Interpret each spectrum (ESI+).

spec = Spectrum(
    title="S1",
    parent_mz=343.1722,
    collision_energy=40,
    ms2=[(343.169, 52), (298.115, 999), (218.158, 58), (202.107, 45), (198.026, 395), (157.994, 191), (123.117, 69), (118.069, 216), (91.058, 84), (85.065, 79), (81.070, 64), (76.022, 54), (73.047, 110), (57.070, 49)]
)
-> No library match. No formula scored well. Losses from the precursor: C2H7N to 298.115. Small ions: 123.117 C9H15+, 85.065 C5H9O+, 81.070 C6H9+. Retention time: 1.7 min.

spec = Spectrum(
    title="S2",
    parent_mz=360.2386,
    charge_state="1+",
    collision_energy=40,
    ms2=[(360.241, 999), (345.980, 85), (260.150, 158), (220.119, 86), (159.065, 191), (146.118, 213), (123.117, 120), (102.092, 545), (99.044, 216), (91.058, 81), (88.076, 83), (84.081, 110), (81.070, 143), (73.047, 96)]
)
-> Ion formula probably C18H34NO6+. Estimated probability 0.57. Retention time: 1.7 min.
Fragment ions: m/z 81.070 C6H9+ | m/z 84.081 C5H10N+ | m/z 88.076 C4H10NO+ | m/z 99.044 C5H7O2+ | m/z 102.092 C5H12NO+ | m/z 123.117 C9H15+ | m/z 146.118 C7H16NO2+ | m/z 159.065 C7H11O4+ | m/z 220.119 C9H18NO5+ loss of C9H16O | m/z 260.150 C12H22NO5+ loss of C6H12O | m/z 360.241 precursor

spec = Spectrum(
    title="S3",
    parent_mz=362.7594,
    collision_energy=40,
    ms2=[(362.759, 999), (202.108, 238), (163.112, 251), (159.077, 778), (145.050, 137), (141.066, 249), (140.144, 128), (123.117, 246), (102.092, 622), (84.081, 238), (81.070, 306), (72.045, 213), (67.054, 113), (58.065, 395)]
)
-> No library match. No formula scored well. Small ions: 159.077 C6H11N2O3+, 141.066 C6H9N2O2+, 140.144 C9H18N+, 123.117 C9H15+, 102.092 C5H12NO+, 84.081 C5H10N+, 81.070 C6H9+, 72.045 C3H6NO+, 67.054 C5H7+, 58.065 C3H8N+. Commonly read as 84.081 (lysine or pipecolate immonium), though other structures fit. Retention time: 1.7 min.

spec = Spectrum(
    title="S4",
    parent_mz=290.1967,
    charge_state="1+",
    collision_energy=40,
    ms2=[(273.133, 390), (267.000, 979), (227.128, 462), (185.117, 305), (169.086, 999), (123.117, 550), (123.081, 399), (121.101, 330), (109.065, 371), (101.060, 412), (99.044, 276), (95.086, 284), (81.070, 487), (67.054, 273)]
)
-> Ion formula probably C14H28NO5+. The call may need more than this one scan. Estimated probability 0.78. Retention time: 1.7 min.
Fragment ions: m/z 67.054 C5H7+ | m/z 81.070 C6H9+ | m/z 95.086 C7H11+ loss of C7H17NO5 | m/z 99.044 C5H7O2+ loss of C9H21NO3 | m/z 101.060 C5H9O2+ loss of C9H19NO3 | m/z 109.065 C7H9O+ loss of C7H19NO4 | m/z 121.101 C9H13+ loss of C5H15NO5 | m/z 123.081 C8H11O+ loss of C6H17NO4 | m/z 123.117 C9H15+ loss of C5H13NO5 | m/z 185.117 C10H17O3+ loss of C4H11NO2 | m/z 227.128 C12H19O4+ loss of C2H9NO

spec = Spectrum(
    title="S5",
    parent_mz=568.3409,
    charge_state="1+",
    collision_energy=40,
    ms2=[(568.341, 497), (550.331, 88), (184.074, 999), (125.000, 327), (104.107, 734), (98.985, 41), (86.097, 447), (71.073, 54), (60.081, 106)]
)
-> The ion is C28H52NNaO7P+. Class: Glycerophospholipids. This ion alone may not settle the call. Estimated probability 0.95. Retention time: 1.8 min.
Fragment ions: m/z 60.081 C3H10N+ | m/z 86.097 C5H12N+ | m/z 104.107 C5H14NO+ | m/z 568.341 precursor

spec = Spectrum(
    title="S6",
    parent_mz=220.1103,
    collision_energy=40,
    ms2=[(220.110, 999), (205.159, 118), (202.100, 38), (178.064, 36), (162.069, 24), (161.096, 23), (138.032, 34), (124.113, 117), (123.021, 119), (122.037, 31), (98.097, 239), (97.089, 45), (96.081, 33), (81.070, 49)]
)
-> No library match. No formula scored well. Losses from the precursor: H2O to 202.100, C3H6 to 178.064. Small ions: 124.113 C8H14N+, 98.097 C6H12N+, 96.081 C6H10N+, 81.070 C6H9+. Retention time: 1.8 min.

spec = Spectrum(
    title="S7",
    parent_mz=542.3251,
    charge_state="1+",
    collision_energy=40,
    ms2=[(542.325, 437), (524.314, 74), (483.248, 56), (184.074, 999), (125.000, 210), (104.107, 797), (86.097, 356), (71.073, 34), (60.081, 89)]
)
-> Probably LPC 20:5, C28H48NO7P, as [M+H]+. Estimated probability 0.81. Retention time: 1.8 min.
Fragment ions: m/z 60.081 C3H10N+ | m/z 86.097 C5H12N+ | m/z 104.107 C5H14NO+ | m/z 125.000 C2H6O4P+ | m/z 184.074 C5H15NO4P+ | m/z 524.314 C28H47NO6P+ loss of H2O | m/z 542.325 precursor

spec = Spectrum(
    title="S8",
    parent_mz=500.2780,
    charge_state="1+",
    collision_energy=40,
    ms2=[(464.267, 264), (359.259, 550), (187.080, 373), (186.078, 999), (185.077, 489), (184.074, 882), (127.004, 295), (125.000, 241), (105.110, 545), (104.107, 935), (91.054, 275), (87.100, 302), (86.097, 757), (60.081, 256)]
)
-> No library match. No formula scored well. Losses from the precursor: C2H8NO4P to 359.259. Small ions: 104.107 C5H14NO+, 91.054 C7H7+, 86.097 C5H12N+, 60.081 C3H10N+. Commonly read as 104.107 (choline), 91.054 (benzyl or tropylium), though other structures fit. Retention time: 1.8 min.

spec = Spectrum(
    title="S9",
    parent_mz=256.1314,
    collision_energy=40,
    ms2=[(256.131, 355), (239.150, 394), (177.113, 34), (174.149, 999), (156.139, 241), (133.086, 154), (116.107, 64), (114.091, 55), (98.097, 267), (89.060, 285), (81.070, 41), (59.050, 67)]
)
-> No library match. No formula scored well. Small ions: 174.149 C9H20NO2+, 156.139 C9H18NO+, 133.086 C6H13O3+, 116.107 C6H14NO+, 114.091 C6H12NO+, 98.097 C6H12N+, 89.060 C4H9O2+, 59.050 C3H7O+. Commonly read as 133.086 (polyethylene glycol unit), 89.060 (polyethylene glycol unit), though other structures fit. The spectrum may be mixed. Retention time: 1.8 min.

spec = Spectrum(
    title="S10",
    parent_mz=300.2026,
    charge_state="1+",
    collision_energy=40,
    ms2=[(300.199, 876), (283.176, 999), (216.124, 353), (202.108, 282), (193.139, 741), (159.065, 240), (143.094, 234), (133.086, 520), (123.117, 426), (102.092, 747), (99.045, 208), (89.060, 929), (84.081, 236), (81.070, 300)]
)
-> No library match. No formula scored well. Losses from the precursor: NH3 to 283.176. Small ions: 99.045 C5H7O2+, 89.060 C4H9O2+, 84.081 C5H10N+, 81.070 C6H9+. Commonly read as 89.060 (polyethylene glycol unit), 84.081 (lysine or pipecolate immonium), though other structures fit. The spectrum may be mixed. Retention time: 1.9 min.

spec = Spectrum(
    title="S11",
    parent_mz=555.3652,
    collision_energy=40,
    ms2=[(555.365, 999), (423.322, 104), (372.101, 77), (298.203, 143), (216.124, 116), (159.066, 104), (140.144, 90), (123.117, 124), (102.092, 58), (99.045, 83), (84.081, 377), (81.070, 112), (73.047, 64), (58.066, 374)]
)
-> C29H51N2O8+; most likely C29H50N2O8 as [M+H]+. No structure assigned. Estimated probability 0.85. Retention time: 1.9 min.
Fragment ions: m/z 58.066 C3H8N+ | m/z 81.070 C6H9+ | m/z 84.081 C5H10N+ | m/z 99.045 C5H7O2+ | m/z 102.092 C5H12NO+ | m/z 123.117 C9H15+ | m/z 140.144 C9H18N+ | m/z 159.066 C7H11O4+ | m/z 216.124 C10H18NO4+ | m/z 298.203 C16H28NO4+ | m/z 423.322 C24H43N2O4+ loss of C5H8O4 | m/z 555.365 precursor

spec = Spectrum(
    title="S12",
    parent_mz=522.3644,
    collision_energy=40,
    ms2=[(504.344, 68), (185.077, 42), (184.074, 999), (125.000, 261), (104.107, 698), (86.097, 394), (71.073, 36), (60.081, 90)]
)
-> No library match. No formula scored well. Small ions: 104.107 C5H14NO+, 86.097 C5H12N+, 60.081 C3H10N+. Commonly read as 104.107 (choline), though other structures fit. The spectrum may be mixed. Retention time: 1.9 min.

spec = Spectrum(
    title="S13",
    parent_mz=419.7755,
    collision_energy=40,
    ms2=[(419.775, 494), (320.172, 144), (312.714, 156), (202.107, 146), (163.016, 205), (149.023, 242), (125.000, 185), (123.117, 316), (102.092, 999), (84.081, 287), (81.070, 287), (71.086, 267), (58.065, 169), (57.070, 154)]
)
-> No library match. No formula scored well. Small ions: 149.023 C8H5O3+, 123.117 C9H15+, 102.092 C5H12NO+, 84.081 C5H10N+, 81.070 C6H9+, 71.086 C5H11+, 58.065 C3H8N+, 57.070 C4H9+. Commonly read as 149.023 (phthalate), 84.081 (lysine or pipecolate immonium), though other structures fit. The spectrum may be mixed. Retention time: 1.9 min.

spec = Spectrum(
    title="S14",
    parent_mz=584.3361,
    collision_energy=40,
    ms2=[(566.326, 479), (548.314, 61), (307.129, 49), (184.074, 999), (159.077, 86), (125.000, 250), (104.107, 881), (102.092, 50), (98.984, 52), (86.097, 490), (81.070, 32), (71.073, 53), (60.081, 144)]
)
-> A weak lead: LPC 22:6;O, C30H50NO8P, [M+H]+. Estimated probability 0.59. Retention time: 1.9 min.
Fragment ions: m/z 60.081 C3H10N+ | m/z 86.097 C5H12N+ | m/z 98.984 H4O4P+ | m/z 102.092 C5H12NO+ | m/z 104.107 C5H14NO+ | m/z 125.000 C2H6O4P+ | m/z 184.074 C5H15NO4P+ | m/z 548.314 C30H47NO6P+ loss of 2 H2O | m/z 566.326 C30H49NO7P+ loss of H2O

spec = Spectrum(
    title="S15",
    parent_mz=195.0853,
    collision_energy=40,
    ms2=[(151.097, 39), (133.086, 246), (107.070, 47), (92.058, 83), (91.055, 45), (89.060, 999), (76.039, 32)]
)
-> Ion formula probably C10H12NO3+. The selected precursor is its M+1 isotope peak. Estimated probability 0.53. The spectrum may be mixed. Retention time: 2.0 min.

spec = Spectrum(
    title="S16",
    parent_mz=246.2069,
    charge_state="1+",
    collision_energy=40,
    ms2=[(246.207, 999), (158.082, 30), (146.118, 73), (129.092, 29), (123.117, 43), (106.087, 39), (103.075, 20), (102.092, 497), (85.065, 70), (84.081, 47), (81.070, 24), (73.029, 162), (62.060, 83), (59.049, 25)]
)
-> [M+H]+ of C13H27NO3, probably CC1(C)CC(OCCO)CC(C)(C)N1CCO. Estimated probability 0.71. Retention time: 2.0 min.
Chance of each structure for C13H27NO3 [M+H]+: CC1(C)CC(OCCO)CC(C)(C)N1CCO 0.71 | 1,3-bis(2-hydroxyethyl)-2,2,6,6-tetramethylpiperidin-4-ol, CC1(C)CC(O)C(CCO)C(C)(C)N1CCO 0.03 | other 0.26
Fragment ions: m/z 59.049 C3H7O+ loss of C10H21NO2 | m/z 62.060 C2H8NO+ loss of C11H20O2 | m/z 73.029 C3H5O2+ loss of C10H23NO | m/z 81.070 C6H9+ loss of C7H19NO3 | m/z 84.081 C5H10N+ tetrahydropyridinium (piperidine type) | m/z 85.065 C5H9O+ loss of C8H19NO2 | m/z 102.092 C5H12NO+ loss of C8H16O2 | m/z 103.075 C5H11O2+ loss of C8H17NO | m/z 106.087 C4H12NO2+ loss of C9H16O | m/z 123.117 C9H15+ loss of C4H13NO3 | m/z 129.092 C7H13O2+ loss of C6H15NO | m/z 146.118 C7H16NO2+ loss of C6H12O | m/z 246.207 precursor

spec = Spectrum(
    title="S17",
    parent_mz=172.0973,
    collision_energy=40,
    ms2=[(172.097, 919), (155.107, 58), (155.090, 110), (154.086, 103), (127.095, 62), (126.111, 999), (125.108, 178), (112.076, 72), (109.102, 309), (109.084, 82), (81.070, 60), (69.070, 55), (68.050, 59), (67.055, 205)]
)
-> The ion is C8H14NO3+. The spectrum may be mixed. Retention time: 2.0 min.

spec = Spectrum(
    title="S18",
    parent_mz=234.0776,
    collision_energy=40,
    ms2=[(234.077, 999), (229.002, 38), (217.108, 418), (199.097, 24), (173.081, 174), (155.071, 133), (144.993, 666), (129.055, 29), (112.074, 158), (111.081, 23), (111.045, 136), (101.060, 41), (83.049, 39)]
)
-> C7H17NNaO4S+; most likely C7H17NO4S as [M+Na]+. No structure assigned. Class: Organic sulfonic acids and derivatives. Estimated probability 0.75. The spectrum may be mixed. Retention time: 2.0 min.
Chance of each structure for C7H17NO4S [M+Na]+: C[N+](C)(CCO)CCCS(=O)(=O)[O-] 0.35 | other 0.65
Fragment ions: m/z 83.049 C5H7O+ loss of C2H10NNaO3S | m/z 101.060 C5H9O2+ loss of C2H8NNaO2S | m/z 111.045 C6H7O2+ loss of CH10NNaO2S | m/z 112.074 C4H11NNaO+ loss of C3H6O3S | m/z 129.055 C6H9O3+ loss of CH8NNaOS | m/z 144.993 C3H6NaO3S+ loss of C4H11NO | m/z 234.077 precursor

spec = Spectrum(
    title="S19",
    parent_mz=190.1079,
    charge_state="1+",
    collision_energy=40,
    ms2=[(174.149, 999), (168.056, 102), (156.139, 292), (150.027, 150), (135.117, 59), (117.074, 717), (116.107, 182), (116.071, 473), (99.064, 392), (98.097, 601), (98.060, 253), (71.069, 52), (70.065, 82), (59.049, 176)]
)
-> Ion formula probably C8H16NO4+. Some main peaks are unassigned, so the spectrum may be mixed. Retention time: 2.0 min.

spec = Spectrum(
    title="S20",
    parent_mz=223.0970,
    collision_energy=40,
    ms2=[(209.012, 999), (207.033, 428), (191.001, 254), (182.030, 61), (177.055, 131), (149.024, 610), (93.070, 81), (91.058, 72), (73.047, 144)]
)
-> The ion is C12H15O4+. The spectrum may be mixed. Retention time: 2.0 min.

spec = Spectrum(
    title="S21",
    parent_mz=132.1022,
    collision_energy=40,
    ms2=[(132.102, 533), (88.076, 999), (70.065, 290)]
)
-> The ion is C6H14NO2+. A better scan would help confirm this. Estimated probability 0.97. Retention time: 2.1 min.
Fragment ions: m/z 70.065 C4H8N+ loss of C2H6O2 | m/z 88.076 C4H10NO+ loss of C2H4O | m/z 132.102 precursor

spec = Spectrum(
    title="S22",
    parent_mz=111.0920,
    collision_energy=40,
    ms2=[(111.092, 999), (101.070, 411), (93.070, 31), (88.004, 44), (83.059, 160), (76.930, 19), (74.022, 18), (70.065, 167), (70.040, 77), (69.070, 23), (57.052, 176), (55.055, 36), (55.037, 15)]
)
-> The ion is C6H11N2+. The spectrum may be mixed. Retention time: 2.1 min.

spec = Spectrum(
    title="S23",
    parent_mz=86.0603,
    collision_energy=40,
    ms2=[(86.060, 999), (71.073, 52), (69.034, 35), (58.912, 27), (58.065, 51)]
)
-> C4H8NO+; most likely C4H7NO as [M+H]+. No structure assigned. Estimated probability 0.78. Retention time: 2.1 min.
Chance of each structure for C4H7NO [M+H]+: Methacrylamide, C=C(C)C(N)=O 0.30 | 2-methyl-2H-oxet-3-amine, CC1OC=C1N 0.13 | 3-aminobut-3-en-2-one, C=C(N)C(C)=O 0.09 | other 0.48
Fragment ions: m/z 58.065 C3H8N+ loss of CO | m/z 69.034 C4H5O+ loss of NH3 | m/z 86.060 precursor

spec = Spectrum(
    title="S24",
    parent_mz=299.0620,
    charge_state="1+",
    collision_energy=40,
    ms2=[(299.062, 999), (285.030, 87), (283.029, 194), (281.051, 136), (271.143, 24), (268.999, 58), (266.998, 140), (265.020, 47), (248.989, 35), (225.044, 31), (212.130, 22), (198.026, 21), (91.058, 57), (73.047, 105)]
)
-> Likely metal adduct ion. Estimated probability 0.52. Retention time: 2.1 min.

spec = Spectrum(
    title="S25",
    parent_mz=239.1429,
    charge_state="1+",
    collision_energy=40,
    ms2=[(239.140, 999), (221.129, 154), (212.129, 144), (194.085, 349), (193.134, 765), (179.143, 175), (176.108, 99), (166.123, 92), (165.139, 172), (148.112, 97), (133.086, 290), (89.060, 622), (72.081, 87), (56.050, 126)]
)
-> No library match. No formula scored well. Losses from the precursor: C2H7N to 194.085. Small ions: 133.086 C6H13O3+, 89.060 C4H9O2+, 72.081 C4H10N+. Commonly read as 133.086 (polyethylene glycol unit), 89.060 (polyethylene glycol unit), though other structures fit. The spectrum may be mixed. Retention time: 2.1 min.

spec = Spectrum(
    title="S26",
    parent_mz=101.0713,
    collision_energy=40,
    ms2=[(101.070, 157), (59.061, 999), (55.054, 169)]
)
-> C4H9N2O+; most likely C4H8N2O as [M+H]+. No structure assigned. Estimated probability 0.89. Retention time: 2.1 min.
Fragment ions: m/z 59.061 C2H7N2+ loss of C2H2O

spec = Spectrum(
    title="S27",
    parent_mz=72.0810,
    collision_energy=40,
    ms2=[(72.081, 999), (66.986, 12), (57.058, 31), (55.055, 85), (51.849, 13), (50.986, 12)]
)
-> C4H10N+; most likely C4H9N as [M+H]+. No structure assigned. Estimated probability 0.90. Retention time: 2.2 min.
Chance of each structure: Pyrrolidine, C1CCNC1 as [M+H]+ 0.24 | 1-amino-2-methylpropan-2-ol, CC(C)(O)CN as [M+H-H2O]+ 0.05 | other 0.71
Fragment ions: m/z 55.055 C4H7+ loss of NH3 | m/z 72.081 precursor

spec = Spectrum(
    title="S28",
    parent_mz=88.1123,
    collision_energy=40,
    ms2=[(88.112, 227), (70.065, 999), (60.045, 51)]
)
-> Ion formula probably C5H14N+. The spectrum may be mixed. Retention time: 2.2 min.

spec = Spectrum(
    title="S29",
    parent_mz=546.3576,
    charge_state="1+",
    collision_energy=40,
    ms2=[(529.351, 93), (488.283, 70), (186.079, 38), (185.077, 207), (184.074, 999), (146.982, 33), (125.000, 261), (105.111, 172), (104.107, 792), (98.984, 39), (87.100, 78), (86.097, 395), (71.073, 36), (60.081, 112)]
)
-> A weak lead: LPC 20:3, C28H52NO7P, [M+H]+. Estimated probability 0.69. Retention time: 2.3 min.
Fragment ions: m/z 60.081 C3H10N+ | m/z 86.097 C5H12N+ | m/z 104.107 C5H14NO+ | m/z 125.000 C2H6O4P+ | m/z 184.074 C5H15NO4P+

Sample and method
Mass spectrometer: Thermo Q Exactive HF-X Orbitrap
Method: positive ion data-dependent MS/MS
Run type: pooled QC
This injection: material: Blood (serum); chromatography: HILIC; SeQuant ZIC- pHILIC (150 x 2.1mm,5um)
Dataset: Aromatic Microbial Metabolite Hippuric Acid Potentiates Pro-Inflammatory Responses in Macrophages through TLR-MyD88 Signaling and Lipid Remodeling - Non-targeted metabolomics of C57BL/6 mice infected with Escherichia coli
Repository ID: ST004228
